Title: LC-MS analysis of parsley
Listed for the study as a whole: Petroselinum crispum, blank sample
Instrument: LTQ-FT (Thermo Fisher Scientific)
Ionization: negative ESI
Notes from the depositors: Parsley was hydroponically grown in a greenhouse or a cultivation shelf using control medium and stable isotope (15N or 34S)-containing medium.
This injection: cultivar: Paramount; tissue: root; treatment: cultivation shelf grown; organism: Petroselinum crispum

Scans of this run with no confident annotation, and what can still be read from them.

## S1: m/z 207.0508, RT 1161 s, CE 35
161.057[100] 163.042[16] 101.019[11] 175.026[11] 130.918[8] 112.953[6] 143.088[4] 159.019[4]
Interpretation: Ion formula probably C7H11O7-. Much of the strong signal is not assigned to this ion. The spectrum may be mixed.

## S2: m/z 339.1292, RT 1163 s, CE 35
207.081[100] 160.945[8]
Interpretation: The ion is C13H23O10-. A better scan would help confirm this. Much of the strong signal is not assigned to this ion.

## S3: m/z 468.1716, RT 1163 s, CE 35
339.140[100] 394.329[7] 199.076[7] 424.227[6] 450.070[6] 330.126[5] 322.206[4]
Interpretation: Unassigned.

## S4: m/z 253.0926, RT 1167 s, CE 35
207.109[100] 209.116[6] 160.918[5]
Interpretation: The ion is C9H17O8-. A better scan would help confirm this. Much of the strong signal is not assigned to this ion.

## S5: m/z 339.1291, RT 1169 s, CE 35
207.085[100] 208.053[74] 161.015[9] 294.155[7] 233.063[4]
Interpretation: The ion is C13H23O10-. A better scan would help confirm this.

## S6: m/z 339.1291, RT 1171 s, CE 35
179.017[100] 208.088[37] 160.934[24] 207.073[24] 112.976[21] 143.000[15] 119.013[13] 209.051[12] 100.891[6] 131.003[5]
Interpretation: The ion is C13H23O10-. A better scan would help confirm this. Much of the strong signal is not assigned to this ion.

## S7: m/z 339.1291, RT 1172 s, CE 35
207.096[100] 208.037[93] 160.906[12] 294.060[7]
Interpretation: The ion is C13H23O10-. A better scan would help confirm this. Much of the strong signal is not assigned to this ion.

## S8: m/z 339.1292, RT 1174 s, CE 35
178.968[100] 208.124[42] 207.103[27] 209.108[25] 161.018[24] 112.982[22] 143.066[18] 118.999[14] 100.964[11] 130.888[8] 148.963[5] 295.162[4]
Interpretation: The ion is C13H23O10-. A better scan would help confirm this. Much of the strong signal is not assigned to this ion.

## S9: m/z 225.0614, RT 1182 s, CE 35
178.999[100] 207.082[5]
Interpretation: The ion is C7H13O8-. A better scan would help confirm this. Much of the strong signal is not assigned to this ion.

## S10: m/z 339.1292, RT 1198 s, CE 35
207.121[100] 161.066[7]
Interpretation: Ion formula probably C13H23O10-. Another ion of the same compound would help confirm this. Much of the strong signal is not assigned to this ion.

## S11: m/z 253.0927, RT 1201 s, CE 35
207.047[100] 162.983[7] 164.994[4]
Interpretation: Ion formula probably C9H17O8-. Much of the strong signal is not assigned to this ion.

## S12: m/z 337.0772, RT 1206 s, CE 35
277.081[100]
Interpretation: The ion is C12H17O11-. A better scan would help confirm this. Much of the strong signal is not assigned to this ion.

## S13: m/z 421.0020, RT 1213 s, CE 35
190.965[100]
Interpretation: Likely inorganic or metal-containing ion. Confidence 0.65.

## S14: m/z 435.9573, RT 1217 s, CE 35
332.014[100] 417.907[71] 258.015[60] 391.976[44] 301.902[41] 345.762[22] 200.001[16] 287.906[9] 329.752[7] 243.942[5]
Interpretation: Likely inorganic or metal-containing ion. Confidence 0.65.

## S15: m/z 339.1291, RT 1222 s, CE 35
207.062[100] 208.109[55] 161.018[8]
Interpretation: The ion is C13H23O10-. A better scan would help confirm this. Much of the strong signal is not assigned to this ion.

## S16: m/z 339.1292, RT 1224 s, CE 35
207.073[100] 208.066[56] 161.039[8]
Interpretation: The ion is C13H23O10-. A better scan would help confirm this.

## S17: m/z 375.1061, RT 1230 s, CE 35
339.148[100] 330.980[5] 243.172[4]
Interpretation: Ion formula probably C13H24ClO10-. Another ion of the same compound would help confirm this. Much of the strong signal is not assigned to this ion.

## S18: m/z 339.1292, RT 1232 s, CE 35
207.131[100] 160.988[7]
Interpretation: The ion is C13H23O10-. A better scan would help confirm this. Much of the strong signal is not assigned to this ion.

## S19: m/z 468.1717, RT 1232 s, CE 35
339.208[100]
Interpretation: Candidate ion formulas, none certain: C22H32NO6P2- 0.22.

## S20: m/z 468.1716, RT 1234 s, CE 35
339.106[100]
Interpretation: Candidate ion formulas, none certain: C22H30NO8S- 0.09.

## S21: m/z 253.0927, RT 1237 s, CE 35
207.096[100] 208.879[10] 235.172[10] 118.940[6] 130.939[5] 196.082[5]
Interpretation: Ion formula probably C9H17O8-. A better scan would help confirm this. Much of the strong signal is not assigned to this ion.

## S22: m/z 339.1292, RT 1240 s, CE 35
208.058[100] 207.088[73] [C8H15O6-] 209.050[32] 179.037[14] 160.987[11] 112.978[6] 162.087[6] 143.034[4] [C6H7O4-]
Interpretation: Likely formula C13H24O10 ([M-H]-, ion C13H23O10-). Likely class: Organooxygen compounds. A better scan would help confirm this. Confidence 0.81.
